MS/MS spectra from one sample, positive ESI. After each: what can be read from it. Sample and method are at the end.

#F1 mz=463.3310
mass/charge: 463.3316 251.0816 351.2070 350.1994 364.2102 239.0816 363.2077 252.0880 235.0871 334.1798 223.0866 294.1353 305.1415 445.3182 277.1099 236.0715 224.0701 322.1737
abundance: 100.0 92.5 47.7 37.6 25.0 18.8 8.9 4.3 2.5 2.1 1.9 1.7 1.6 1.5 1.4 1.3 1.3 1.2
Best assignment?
[M+H]+ of C30H42N2O2; a weak lead is 1,4-bis(octylamino)anthracene-9,10-dione, CCCCCCCCNc1ccc(NCCCCCCCC)c2c1C(=O)c1ccccc1C2=O or something close to it. Estimated probability 0.53. Elutes at 551 s.
Ranked candidates for C30H42N2O2 [M+H]+: 1,4-bis(octylamino)anthracene-9,10-dione, CCCCCCCCNc1ccc(NCCCCCCCC)c2c1C(=O)c1ccccc1C2=O (0.26) | 1,4-bis(2-ethylhexylamino)anthracene-9,10-dione, CCCCC(CC)CNc1ccc(NCC(CC)CCCC)c2c1C(=O)c1ccccc1C2=O (0.26) | not listed (0.48)
Fragment ions: m/z 463.3316 C30H43N2O2+ precursor | m/z 363.2077 C23H27N2O2+ | m/z 351.2070 C22H27N2O2+ | m/z 350.1994 C22H26N2O2+• | m/z 251.0816 C15H11N2O2+ | m/z 239.0816 C14H11N2O2+

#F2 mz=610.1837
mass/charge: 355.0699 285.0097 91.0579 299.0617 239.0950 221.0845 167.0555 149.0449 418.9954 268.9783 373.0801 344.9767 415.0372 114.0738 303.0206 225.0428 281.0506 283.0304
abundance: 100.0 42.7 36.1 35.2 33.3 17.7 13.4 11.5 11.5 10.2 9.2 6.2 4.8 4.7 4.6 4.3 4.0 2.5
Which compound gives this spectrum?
Reads as siloxane background ion. Estimated probability 0.95. Elutes at 614 s.

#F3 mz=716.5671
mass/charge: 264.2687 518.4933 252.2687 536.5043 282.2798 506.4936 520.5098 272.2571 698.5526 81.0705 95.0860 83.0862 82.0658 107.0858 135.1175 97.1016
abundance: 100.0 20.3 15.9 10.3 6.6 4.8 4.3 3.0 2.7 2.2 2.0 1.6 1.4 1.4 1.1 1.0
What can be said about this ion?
Likely the lipid HexCer 34:1;O3 (C40H77NO9, [M+H]+). Estimated probability 0.71. Elutes at 516 s.
Fragment ions: m/z 536.5043 C34H66NO3+ | m/z 520.5098 C34H66NO2+ | m/z 518.4933 C34H64NO2+ | m/z 506.4936 C33H64NO2+ | m/z 282.2798 C18H36NO+ | m/z 264.2687 C18H34N+ | m/z 252.2687 C17H34N+

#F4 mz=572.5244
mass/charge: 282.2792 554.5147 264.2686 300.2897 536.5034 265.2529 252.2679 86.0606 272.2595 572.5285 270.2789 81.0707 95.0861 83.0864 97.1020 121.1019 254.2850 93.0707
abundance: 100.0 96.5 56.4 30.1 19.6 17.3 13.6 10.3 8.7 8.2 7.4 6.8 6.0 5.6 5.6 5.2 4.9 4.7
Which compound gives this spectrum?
Tentatively the lipid Cer 34:0;O4 (C34H69NO5, [M+H]+). Estimated probability 0.57. Elutes at 534 s.
Fragment ions: m/z 572.5285 C34H70NO5+ precursor | m/z 554.5147 C34H68NO4+ (H2O lost) | m/z 536.5034 C34H66NO3+ (2 H2O lost) | m/z 300.2897 C18H38NO2+ | m/z 282.2792 C18H36NO+ | m/z 272.2595 C16H34NO2+ | m/z 270.2789 C17H36NO+ | m/z 265.2529 C18H33O+ | m/z 264.2686 C18H34N+ | m/z 254.2850 C17H36N+ | m/z 97.1020 C7H13+ | m/z 95.0861 C7H11+ | m/z 93.0707 C7H9+ | m/z 86.0606 C4H8NO+ | m/z 83.0864 C6H11+ | m/z 81.0707 C6H9+

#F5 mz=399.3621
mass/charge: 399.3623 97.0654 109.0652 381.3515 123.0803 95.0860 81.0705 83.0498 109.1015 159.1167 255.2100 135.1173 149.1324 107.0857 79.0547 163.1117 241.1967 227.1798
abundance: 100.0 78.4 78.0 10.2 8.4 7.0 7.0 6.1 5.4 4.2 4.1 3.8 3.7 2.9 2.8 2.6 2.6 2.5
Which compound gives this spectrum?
Tentatively campest-4-en-3-one, CC(C)C(C)CCC(C)C1CCC2C3CCC4=CC(=O)CCC4(C)C3CCC12C (C28H46O, [M+H]+). Likely class: Steroids and steroid derivatives. Estimated probability 0.69. Elutes at 557 s.
Ranked candidates for C28H46O [M+H]+: campest-4-en-3-one, CC(C)C(C)CCC(C)C1CCC2C3CCC4=CC(=O)CCC4(C)C3CCC12C (0.69) | CCC(C)CCCC(C)C1CCC2C3CCC4=CC(=O)CCC4(C)C3CCC12C (0.03) | not listed (0.28)
Fragment ions: m/z 399.3623 C28H47O+ precursor | m/z 381.3515 C28H45+ (H2O lost) | m/z 159.1167 C12H15+ | m/z 149.1324 C11H17+ | m/z 135.1173 C10H15+ | m/z 123.0803 C8H11O+ | m/z 109.1015 C8H13+ | m/z 109.0652 C7H9O+ | m/z 97.0654 C6H9O+ | m/z 95.0860 C7H11+ | m/z 83.0498 C5H7O+ | m/z 81.0705 C6H9+

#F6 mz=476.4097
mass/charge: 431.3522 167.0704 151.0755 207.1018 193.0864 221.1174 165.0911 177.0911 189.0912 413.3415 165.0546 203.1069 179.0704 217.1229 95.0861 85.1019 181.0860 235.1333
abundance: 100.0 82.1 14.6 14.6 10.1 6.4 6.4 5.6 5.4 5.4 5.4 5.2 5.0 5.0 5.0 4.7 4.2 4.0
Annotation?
Ion formula probably C30H54NO3+. The call may need more than this one scan. Estimated probability 0.58. Elutes at 540 s.
Fragment ions: m/z 431.3522 C28H47O3+ (C2H7N lost) | m/z 413.3415 C28H45O2+ (C2H9NO lost) | m/z 221.1174 C13H17O3+ | m/z 217.1229 C14H17O2+ | m/z 207.1018 C12H15O3+ | m/z 203.1069 C13H15O2+ | m/z 193.0864 C11H13O3+ | m/z 189.0912 C12H13O2+ | m/z 181.0860 C10H13O3+ | m/z 179.0704 C10H11O3+ | m/z 177.0911 C11H13O2+ | m/z 167.0704 C9H11O3+ | m/z 165.0911 C10H13O2+ | m/z 165.0546 C9H9O3+ | m/z 151.0755 C9H11O2+ | m/z 95.0861 C7H11+ | m/z 85.1019 C6H13+

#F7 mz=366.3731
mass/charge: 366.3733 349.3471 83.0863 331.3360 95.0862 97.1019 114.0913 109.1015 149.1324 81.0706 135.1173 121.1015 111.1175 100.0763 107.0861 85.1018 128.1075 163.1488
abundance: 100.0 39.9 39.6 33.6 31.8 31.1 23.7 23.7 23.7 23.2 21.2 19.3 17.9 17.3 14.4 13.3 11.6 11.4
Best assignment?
Ion C24H48NO+, likely [M+H]+ of C24H47NO; structure open. Likely class: Fatty Acyls. Estimated probability 0.86. Elutes at 523 s.
Fragment ions: m/z 366.3733 C24H48NO+ precursor | m/z 349.3471 C24H45O+ (NH3 lost) | m/z 331.3360 C24H43+ (H2O + NH3 lost) | m/z 163.1488 C12H19+ | m/z 149.1324 C11H17+ | m/z 135.1173 C10H15+ | m/z 128.1075 C7H14NO+ | m/z 114.0913 C6H12NO+ | m/z 111.1175 C8H15+ | m/z 109.1015 C8H13+ | m/z 107.0861 C8H11+ | m/z 100.0763 C5H10NO+ | m/z 97.1019 C7H13+ | m/z 95.0862 C7H11+ | m/z 85.1018 C6H13+ | m/z 83.0863 C6H11+ | m/z 81.0706 C6H9+

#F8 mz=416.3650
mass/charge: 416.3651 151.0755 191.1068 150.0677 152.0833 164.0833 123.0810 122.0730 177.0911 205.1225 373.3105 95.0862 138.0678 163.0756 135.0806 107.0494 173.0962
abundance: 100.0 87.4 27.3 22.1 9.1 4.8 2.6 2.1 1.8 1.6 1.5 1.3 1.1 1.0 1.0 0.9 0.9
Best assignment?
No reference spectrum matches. Formula candidates: C24H51NO2P+ 0.16. Elutes at 550 s.

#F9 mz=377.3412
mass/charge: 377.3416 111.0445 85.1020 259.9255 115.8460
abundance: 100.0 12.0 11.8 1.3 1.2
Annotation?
Ion C25H45O2+, likely [M+H]+ of C25H44O2; structure open. Estimated probability 0.77. Elutes at 519 s.
Ranked candidates for C25H44O2 [M+H]+: 4-nonadecoxyphenol, CCCCCCCCCCCCCCCCCCCOc1ccc(O)cc1 (0.33) | 5-Nonadecylresorcinol, CCCCCCCCCCCCCCCCCCCc1cc(O)cc(O)c1 (0.14) | 3-nonadecoxyphenol, CCCCCCCCCCCCCCCCCCCOc1cccc(O)c1 (0.05) | 3-(5-pentyltetradecoxy)phenol, CCCCCCCCCC(CCCCC)CCCCOc1cccc(O)c1 (0.05) | 2-nonadecoxyphenol, CCCCCCCCCCCCCCCCCCCOc1ccccc1O (0.04) | not listed (0.39)
Fragment ions: m/z 377.3416 C25H45O2+ precursor | m/z 111.0445 C6H7O2+ | m/z 85.1020 C6H13+

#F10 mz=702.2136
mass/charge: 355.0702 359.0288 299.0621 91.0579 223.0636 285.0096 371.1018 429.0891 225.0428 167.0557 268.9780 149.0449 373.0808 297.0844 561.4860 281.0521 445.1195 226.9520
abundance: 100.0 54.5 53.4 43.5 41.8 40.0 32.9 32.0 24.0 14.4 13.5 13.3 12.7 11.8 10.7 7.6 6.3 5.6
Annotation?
Reads as siloxane background ion. Estimated probability 0.95. Elutes at 520 s.

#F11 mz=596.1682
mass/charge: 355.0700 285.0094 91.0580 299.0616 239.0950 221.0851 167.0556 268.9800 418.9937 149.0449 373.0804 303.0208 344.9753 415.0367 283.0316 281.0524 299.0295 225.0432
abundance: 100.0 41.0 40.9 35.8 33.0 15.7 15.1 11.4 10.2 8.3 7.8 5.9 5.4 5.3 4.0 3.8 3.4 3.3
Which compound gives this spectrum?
Reads as siloxane background ion. Estimated probability 0.95. Elutes at 593 s.

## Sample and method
Sample origin: Mus musculus
MS platform: Q Exactive
Time: day 12
Method: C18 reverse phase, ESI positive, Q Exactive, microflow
Treatment: iron-deficient diet
Health: healthy
Diet phase: returned to normal diet
Material: feces
Extract: methanol-water (4:1)
Data set: 09182020 Mouse diet study microflow
Repository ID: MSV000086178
